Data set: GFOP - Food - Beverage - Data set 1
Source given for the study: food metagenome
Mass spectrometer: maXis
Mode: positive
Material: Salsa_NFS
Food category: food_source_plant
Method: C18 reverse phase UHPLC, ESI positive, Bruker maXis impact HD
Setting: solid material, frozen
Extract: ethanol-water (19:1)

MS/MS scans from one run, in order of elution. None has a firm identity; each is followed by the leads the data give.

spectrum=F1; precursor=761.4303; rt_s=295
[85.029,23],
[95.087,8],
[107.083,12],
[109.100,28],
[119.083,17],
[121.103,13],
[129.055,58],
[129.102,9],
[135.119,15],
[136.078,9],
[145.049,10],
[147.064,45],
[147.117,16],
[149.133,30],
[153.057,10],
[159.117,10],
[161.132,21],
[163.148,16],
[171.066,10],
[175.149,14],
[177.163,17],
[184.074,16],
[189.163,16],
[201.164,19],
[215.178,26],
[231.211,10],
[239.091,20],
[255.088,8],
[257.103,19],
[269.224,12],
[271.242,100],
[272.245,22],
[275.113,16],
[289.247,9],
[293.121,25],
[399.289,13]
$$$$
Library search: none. No confident formula. Fragments with one fitting formula: 163.148 C12H19+, 161.132 C12H17+, 159.117 C12H15+, 147.117 C11H15+, 145.049 C6H9O4+, 129.102 C6H13N2O+, 129.055 C6H9O3+, 85.029 C4H5O2+.

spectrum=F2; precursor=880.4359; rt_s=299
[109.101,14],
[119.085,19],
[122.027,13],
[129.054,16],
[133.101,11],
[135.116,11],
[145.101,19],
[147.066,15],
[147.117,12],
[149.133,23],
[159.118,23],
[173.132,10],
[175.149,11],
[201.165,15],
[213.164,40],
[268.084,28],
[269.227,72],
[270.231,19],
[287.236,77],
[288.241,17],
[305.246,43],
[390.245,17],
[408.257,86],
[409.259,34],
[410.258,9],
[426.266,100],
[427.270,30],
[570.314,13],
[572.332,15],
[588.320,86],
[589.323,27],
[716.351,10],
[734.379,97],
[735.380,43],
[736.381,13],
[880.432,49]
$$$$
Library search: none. No confident formula. Neutral losses: C6H10O4 to 734.379. Fragments with one fitting formula: 173.132 C13H17+, 149.133 C11H17+, 147.117 C11H15+, 145.101 C11H13+, 135.116 C10H15+, 133.101 C10H13+, 129.054 C6H9O3+, 119.085 C9H11+, 109.101 C8H13+.

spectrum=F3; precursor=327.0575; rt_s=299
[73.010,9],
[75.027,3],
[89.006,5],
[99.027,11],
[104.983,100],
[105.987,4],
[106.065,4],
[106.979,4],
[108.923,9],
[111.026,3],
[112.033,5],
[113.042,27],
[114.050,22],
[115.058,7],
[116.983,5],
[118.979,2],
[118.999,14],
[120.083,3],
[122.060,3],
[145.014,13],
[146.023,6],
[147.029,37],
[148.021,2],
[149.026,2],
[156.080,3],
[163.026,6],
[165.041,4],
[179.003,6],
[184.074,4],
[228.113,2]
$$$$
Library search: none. Candidate ion formulas, none certain: C12H15N4O3S2+ (82% of fragment height).

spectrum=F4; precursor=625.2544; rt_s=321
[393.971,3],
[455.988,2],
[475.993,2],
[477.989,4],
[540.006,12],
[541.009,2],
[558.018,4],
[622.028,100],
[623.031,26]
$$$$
Best ion formula, uncertain: C36H37N2O8+. Some main peaks are unassigned, so the spectrum may be mixed.

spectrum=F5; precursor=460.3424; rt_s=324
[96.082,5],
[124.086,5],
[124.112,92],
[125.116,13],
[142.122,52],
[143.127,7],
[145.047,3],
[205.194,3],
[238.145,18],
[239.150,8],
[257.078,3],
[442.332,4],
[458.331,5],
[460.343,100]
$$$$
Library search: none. Candidate ion formulas, none certain: C28H46NO4+ (43% of fragment height). If C28H46NO4+: main product ions: 442.332 C28H44NO3+, 142.122 C8H16NO+, 124.112 C8H14N+.

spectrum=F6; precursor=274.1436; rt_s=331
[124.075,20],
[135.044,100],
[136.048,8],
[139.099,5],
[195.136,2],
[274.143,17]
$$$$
Likely Piperamide-C5:1, O=C(C=CCCc1ccc2c(c1)OCO2)N1CCCC1 (C16H19NO3, [M+H]+). Likely class: Benzodioxoles.
Ranked candidates for C16H19NO3 [M+H]+: Piperamide-C5:1, O=C(C=CCCc1ccc2c(c1)OCO2)N1CCCC1, p=0.71 | something else, p=0.29
Annotated peaks: 274.143: C16H20NO3+ (precursor) | 135.044: C8H7O2+ methylenedioxybenzyl or methoxybenzoyl | 124.075: C7H10NO+ (piece *C=CC(=O)N1CCCC1)

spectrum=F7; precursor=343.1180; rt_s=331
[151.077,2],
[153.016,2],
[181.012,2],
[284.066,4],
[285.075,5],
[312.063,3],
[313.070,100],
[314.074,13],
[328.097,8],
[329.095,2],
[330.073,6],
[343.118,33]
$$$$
Tentatively COc1cc(OC)c2c(=O)cc(-c3ccc(OC)c(OC)c3)oc2c1 or a related isomer (C19H18O6, [M+H]+). This scan alone may not settle the call.
Ranked candidates for C19H18O6 [M+H]+: COc1cc(OC)c2c(=O)cc(-c3ccc(OC)c(OC)c3)oc2c1, p=0.28 | something else, p=0.72
Annotated peaks: 343.118: C19H19O6+ (precursor) | 313.070: C17H13O6+ (loss of C2H6) | 285.075: C16H13O5+ (loss of C3H6O)

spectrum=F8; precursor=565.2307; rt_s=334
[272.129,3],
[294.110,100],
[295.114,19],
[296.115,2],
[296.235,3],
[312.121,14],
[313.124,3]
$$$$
Best ion formula, uncertain: C32H34N2NaO6+.
Annotated peaks: 312.121: C16H19NNaO4+ | 294.110: C16H17NNaO3+

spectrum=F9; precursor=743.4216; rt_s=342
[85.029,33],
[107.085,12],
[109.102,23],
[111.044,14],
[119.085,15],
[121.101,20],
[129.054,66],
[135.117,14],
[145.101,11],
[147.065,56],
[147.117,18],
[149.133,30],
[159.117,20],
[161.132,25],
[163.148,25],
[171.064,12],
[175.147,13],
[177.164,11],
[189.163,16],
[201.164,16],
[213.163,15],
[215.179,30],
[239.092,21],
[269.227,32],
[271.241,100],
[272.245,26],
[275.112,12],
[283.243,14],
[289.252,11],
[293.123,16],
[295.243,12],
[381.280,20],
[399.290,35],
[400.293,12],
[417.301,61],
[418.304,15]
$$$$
Likely formula C38H62O14 ([M+H]+, ion C38H63O14+). Likely class: Prenol lipids.
Annotated peaks: 399.290: C26H39O3+ | 381.280: C26H37O2+ | 293.123: C12H21O8+ | 289.252: C20H33O+ | 283.243: C21H31+ | 275.112: C12H19O7+ | 271.241: C20H31+ | 269.227: C20H29+ | 239.092: C12H15O5+ | 215.179: C16H23+ | 213.163: C16H21+ | 201.164: C15H21+ | 189.163: C14H21+ | 177.164: C13H21+ | 175.147: C13H19+ | 171.064: C8H11O4+ | 163.148: C12H19+ | 161.132: C12H17+ | 159.117: C12H15+ | 149.133: C11H17+ | 147.117: C11H15+ | 147.065: C6H11O4+ | 145.101: C11H13+ | 135.117: C10H15+ | 129.054: C6H9O3+ | 121.101: C9H13+ | 119.085: C9H11+ | 111.044: C6H7O2+ | 109.102: C8H13+ | 107.085: C8H11+ | 85.029: C4H5O2+

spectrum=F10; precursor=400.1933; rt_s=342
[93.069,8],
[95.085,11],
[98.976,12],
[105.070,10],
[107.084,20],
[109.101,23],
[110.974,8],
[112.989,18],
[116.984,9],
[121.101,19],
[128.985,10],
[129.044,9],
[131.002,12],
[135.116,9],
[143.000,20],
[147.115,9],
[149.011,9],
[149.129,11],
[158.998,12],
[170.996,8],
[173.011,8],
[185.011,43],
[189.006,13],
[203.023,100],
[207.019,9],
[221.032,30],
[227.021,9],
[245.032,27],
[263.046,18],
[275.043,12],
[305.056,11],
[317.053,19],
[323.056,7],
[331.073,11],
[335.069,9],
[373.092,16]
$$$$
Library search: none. No confident formula. Fragments with one fitting formula: 129.044 C8H5N2+, 121.101 C9H13+, 109.101 C8H13+, 95.085 C7H11+.

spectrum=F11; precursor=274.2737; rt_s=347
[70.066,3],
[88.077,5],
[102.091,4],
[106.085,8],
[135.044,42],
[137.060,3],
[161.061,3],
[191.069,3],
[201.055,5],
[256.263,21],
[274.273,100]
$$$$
Composition C16H36NO2+; not identified further.

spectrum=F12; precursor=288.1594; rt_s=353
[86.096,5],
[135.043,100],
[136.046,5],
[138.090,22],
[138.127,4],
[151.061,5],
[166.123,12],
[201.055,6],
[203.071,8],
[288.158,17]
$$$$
Likely formula C17H21NO3 ([M+H]+, ion C17H22NO3+). This scan alone may not settle the call.
Annotated peaks: 288.158: C17H22NO3+ (precursor) | 201.055: C12H9O3+ (loss of C5H13N) | 166.123: C10H16NO+ | 138.127: C9H16N+ | 135.043: C8H7O2+ | 86.096: C5H12N+

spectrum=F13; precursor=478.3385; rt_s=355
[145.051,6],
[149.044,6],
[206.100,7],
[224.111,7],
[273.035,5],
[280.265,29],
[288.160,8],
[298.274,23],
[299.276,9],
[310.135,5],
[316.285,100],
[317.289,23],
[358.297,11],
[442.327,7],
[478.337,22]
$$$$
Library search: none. No confident formula. Neutral losses: C6H10O5 to 316.285. Fragments with one fitting formula: 149.044 C5H9O5+, 145.051 C7H5N4+.

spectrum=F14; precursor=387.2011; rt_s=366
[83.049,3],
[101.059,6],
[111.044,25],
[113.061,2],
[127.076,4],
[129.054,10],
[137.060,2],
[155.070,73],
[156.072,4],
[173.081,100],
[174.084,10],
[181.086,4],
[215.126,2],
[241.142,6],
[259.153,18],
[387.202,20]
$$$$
[M+H]+ of C19H30O8; best candidate, uncertain: CC1(C)COC(=O)CCCCC(=O)OCCOC(=O)CCCCC(=O)OC1. Likely class: Carboxylic acids and derivatives.
Ranked candidates for C19H30O8 [M+H]+: CC1(C)COC(=O)CCCCC(=O)OCCOC(=O)CCCCC(=O)OC1, p=0.67 | something else, p=0.33
Annotated peaks: 387.202: C19H31O8+ (precursor) | 259.153: C13H23O5+ | 173.081: C8H13O4+ | 155.070: C8H11O3+ | 129.054: C6H9O3+ | 111.044: C6H7O2+ | 101.059: C5H9O2+

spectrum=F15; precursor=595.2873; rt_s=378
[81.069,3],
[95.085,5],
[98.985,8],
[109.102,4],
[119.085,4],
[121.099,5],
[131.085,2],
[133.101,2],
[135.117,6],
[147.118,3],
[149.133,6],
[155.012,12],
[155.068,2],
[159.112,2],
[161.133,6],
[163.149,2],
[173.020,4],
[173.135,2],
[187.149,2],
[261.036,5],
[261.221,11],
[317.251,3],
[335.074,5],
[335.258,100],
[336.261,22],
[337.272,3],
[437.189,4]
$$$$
Likely the lipid LPI 18:3 (C27H47O12P, [M+H]+).
Annotated peaks: 335.258: C21H35O3+ | 335.074: C9H20O11P+ | 261.221: C18H29O+ | 261.036: C6H14O9P+ | 173.020: C3H10O6P+ | 149.133: C11H17+ | 135.117: C10H15+ | 119.085: C9H11+ | 98.985: H4O4P+ | 95.085: C7H11+

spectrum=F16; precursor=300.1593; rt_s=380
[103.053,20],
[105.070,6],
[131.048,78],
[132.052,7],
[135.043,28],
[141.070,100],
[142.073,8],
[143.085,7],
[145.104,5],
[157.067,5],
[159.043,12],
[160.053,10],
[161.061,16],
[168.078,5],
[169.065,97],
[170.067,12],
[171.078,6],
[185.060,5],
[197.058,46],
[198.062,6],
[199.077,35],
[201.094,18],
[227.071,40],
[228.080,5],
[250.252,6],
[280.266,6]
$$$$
Composition C18H22NO3+; not identified further. This scan alone may not settle the call.
Annotated peaks: 185.060: C12H9O2+ | 169.065: C12H9O+ | 159.043: C10H7O2+ | 143.085: C11H11+ | 141.070: C11H9+ | 135.043: C8H7O2+ | 131.048: C9H7O+ | 105.070: C8H9+ | 103.053: C8H7+
